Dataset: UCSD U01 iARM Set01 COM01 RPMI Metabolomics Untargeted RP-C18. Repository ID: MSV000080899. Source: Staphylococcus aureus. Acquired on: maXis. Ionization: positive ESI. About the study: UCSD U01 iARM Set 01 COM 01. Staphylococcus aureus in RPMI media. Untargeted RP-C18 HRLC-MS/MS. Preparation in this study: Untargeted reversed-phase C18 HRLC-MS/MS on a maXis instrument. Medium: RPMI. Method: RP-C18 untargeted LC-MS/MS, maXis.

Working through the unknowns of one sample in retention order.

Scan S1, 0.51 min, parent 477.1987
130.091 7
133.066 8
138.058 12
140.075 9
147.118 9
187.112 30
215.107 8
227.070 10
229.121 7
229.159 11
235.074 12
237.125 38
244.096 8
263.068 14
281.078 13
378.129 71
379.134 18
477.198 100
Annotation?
No annotation.

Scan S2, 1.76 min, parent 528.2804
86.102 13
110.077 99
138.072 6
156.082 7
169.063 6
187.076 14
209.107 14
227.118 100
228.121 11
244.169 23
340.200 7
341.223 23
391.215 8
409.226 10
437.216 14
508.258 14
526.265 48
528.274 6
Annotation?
Losses from the precursor: C3H9NO2 to 437.216.

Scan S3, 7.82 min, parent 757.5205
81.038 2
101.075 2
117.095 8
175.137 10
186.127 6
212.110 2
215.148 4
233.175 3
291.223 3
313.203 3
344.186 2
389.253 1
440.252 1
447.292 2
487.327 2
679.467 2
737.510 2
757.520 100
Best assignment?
Losses from the precursor: HF to 737.510, C6H6 to 679.467.

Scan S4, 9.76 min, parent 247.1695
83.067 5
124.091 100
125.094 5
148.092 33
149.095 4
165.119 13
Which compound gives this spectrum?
Best ion formula, uncertain: C12H19N6+. This spectrum alone may not be enough to confirm it. Some main peaks are unassigned, so the spectrum may be mixed.
